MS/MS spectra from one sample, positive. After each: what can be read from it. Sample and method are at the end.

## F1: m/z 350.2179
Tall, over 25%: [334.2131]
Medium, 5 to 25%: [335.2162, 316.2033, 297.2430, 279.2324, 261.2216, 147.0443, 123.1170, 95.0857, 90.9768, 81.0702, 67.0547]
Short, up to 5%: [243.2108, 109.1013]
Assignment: The ion is C16H32NO7+. This scan alone may not settle the call. Some main peaks are unassigned, so the spectrum may be mixed. RT 3.6 min.

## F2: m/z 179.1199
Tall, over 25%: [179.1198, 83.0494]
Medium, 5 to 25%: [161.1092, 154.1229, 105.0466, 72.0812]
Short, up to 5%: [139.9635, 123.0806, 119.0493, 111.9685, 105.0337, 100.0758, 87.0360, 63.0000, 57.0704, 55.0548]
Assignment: Precursor loses H2O to 161.1092. Fragments with one fitting formula: 100.0758 C5H10NO+, 83.0494 C5H7O+, 72.0812 C4H10N+. No confident formula. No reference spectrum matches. RT 3.1 min.

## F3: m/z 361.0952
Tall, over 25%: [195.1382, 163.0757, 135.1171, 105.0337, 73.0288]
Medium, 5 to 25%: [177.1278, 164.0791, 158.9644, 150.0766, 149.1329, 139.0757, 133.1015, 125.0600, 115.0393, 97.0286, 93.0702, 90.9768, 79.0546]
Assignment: Fragments with one fitting formula: 150.0766 C5H12NO4+, 149.1329 C11H17+, 139.0757 C8H11O2+, 135.1171 C10H15+, 133.1015 C10H13+, 125.0600 C7H9O2+, 115.0393 C5H7O3+, 97.0286 C5H5O2+, 93.0702 C7H9+, 79.0546 C6H7+, 73.0288 C3H5O2+. Ranked ion formulas (unconfirmed): C15H21O8S+ 0.16. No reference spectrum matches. RT 3.1 min.

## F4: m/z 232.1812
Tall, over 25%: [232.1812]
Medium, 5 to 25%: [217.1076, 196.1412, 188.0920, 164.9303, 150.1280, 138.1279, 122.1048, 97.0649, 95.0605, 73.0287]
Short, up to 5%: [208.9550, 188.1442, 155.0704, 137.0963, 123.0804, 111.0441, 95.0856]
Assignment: Best ion formula, uncertain: C14H22N3+. This spectrum alone may not be enough to confirm it. RT 3.4 min.

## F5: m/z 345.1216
Tall, over 25%: [345.1214 [precursor]]
Medium, 5 to 25%: [164.0789, 163.0756 [C10H11O2+], 149.0600 [C9H9O2+], 106.0370, 105.0338 [C7H5O+]]
Short, up to 5%: [326.3276, 322.3284, 181.9057, 160.9086, 139.0755 [C8H11O2+], 134.0383, 123.0802 [C8H11O+], 93.0698 [C7H9+], 81.9077, 80.9482, 74.0677, 63.0643]
Assignment: [M+Na]+ of C19H18N2O3, probably N-(p-Coumaroyl) serotonin, O=C(C=Cc1ccc(O)cc1)NCCc1c[nH]c2ccc(O)cc12. Class: Indoles and derivatives. Another ion of the same compound would help confirm this. Estimated probability 0.88. RT 3.1 min.

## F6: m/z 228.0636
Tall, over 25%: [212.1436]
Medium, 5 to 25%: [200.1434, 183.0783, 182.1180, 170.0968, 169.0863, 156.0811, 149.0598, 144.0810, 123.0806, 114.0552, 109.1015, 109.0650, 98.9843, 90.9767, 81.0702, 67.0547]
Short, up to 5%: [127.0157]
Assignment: The ion is C11H11NNaO3+. Another ion of the same compound would help confirm this. Some main peaks are unassigned, so the spectrum may be mixed. RT 2.9 min.

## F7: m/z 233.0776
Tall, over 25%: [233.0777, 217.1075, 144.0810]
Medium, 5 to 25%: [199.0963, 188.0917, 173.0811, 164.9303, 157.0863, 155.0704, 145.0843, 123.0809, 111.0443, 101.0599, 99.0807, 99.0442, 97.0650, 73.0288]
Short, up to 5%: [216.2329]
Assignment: Fragments with one fitting formula: 157.0863 C8H13O3+, 155.0704 C8H11O3+, 123.0809 C8H11O+, 111.0443 C6H7O2+, 101.0599 C5H9O2+, 99.0807 C6H11O+, 99.0442 C5H7O2+, 97.0650 C6H9O+, 73.0288 C3H5O2+. No confident formula. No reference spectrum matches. RT 2.9 min.

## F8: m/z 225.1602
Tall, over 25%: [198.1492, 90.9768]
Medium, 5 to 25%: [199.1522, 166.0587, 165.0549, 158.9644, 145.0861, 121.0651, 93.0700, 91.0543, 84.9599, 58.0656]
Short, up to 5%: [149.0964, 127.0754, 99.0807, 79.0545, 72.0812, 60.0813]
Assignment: Precursor loses HCN to 198.1492. Fragments with one fitting formula: 121.0651 C8H9O+, 93.0700 C7H9+, 91.0543 C7H7+, 58.0656 C3H8N+. No confident formula. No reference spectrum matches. RT 3.3 min.

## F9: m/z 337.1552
Tall, over 25%: [177.0549 [C10H9O3+ feruloyl acylium], 145.0287 [C9H5O2+]]
Medium, 5 to 25%: [178.0583, 147.0443 [C9H7O2+ coumaroyl acylium], 144.0812 [C10H10N+]]
Assignment: [M+H]+ of C20H20N2O3, probably COc1cc(C=CC(=O)NCCc2c[nH]c3ccccc23)ccc1O. Estimated probability 0.75. RT 3.7 min.
Possible structures for C20H20N2O3 [M+H]+ (probability): COc1cc(C=CC(=O)NCCc2c[nH]c3ccccc23)ccc1O, p=0.75; something else, p=0.25

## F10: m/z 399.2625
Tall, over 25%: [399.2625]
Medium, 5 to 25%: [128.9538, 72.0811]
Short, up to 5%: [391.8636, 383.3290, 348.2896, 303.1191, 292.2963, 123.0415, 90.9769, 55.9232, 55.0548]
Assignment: Best ion formula, uncertain: C22H36N2NaO3+. Another ion of the same compound would help confirm this. RT 3.6 min.

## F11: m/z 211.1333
Tall, over 25%: [149.0601 [C9H9O2+], 105.0337 [C7H5O+]]
Medium, 5 to 25%: [164.0708, 151.1120 [C10H15O+], 150.0634, 135.1170 [C10H15+], 135.0808 [C9H11O+], 109.0650 [C7H9O+], 107.0859 [C8H11+], 93.0701 [C7H9+], 81.0702 [C6H9+]]
Short, up to 5%: [153.0917 [C9H13O2+], 140.0349, 123.0807 [C8H11O+], 111.0805 [C7H11O+], 97.0649 [C6H9O+], 95.0493 [C6H7O+], 80.9480]
Assignment: The ion is C12H19O3+. This scan alone may not settle the call. Estimated probability 0.98. RT 3.3 min.

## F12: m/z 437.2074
Tall, over 25%: [273.1602 [C16H21N2O2+], 204.1023 [C12H14NO2+], 147.0443 [C9H7O2+]]
Medium, 5 to 25%: [274.1632, 205.1059, 177.0549 [C10H9O3+], 148.0477, 119.0495 [C8H7O+], 91.8931, 84.0811 [C5H10N+]]
Short, up to 5%: [419.1963 [C25H27N2O4+]]
Assignment: Likely formula C25H28N2O5 ([M+H]+, ion C25H29N2O5+). Estimated probability 0.71. RT 3.2 min.

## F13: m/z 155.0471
Tall, over 25%: [98.9843 [H4O4P+]]
Medium, 5 to 25%: [149.9617, 131.9511, 127.0157 [C2H8O4P+], 113.9639, 109.1014, 97.0651, 95.0856, 67.0547, 58.0657]
Short, up to 5%: [109.0649, 95.0605, 72.9375]
Assignment: Best ion formula, uncertain: C4H12O4P+. Possibly formed in the source. Estimated probability 0.84. RT 2.9 min.

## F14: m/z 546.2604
Tall, over 25%: [382.2128 [C22H28N3O3+], 147.0443 [C9H7O2+]]
Medium, 5 to 25%: [383.2156, 364.2025 [C22H26N3O2+], 219.1495 [C13H19N2O+], 204.1022 [C12H14NO2+], 148.0477, 134.0967 [C9H12N+]]
Short, up to 5%: [365.2055, 119.0494 [C8H7O+]]
Assignment: Likely formula C31H35N3O6 ([M+H]+, ion C31H36N3O6+). Estimated probability 0.71. RT 3.5 min.

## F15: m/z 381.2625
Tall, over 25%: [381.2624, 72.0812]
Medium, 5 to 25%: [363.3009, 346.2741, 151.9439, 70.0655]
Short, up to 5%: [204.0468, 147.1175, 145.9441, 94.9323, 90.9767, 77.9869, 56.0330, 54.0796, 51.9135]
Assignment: Fragments with one fitting formula: 147.1175 C11H15+, 72.0812 C4H10N+, 70.0655 C4H8N+. Commonly read as 70.0655 (proline immonium), though other structures fit. No confident formula. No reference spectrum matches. RT 3.6 min.

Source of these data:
Sample origin: Mus musculus
Mass spectrometer: Q Exactive
Study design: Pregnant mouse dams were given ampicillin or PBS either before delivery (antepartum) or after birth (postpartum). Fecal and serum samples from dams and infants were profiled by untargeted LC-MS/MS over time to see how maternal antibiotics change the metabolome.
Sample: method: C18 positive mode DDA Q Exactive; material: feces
Study: Maternal Infant Mouse Antibiotics
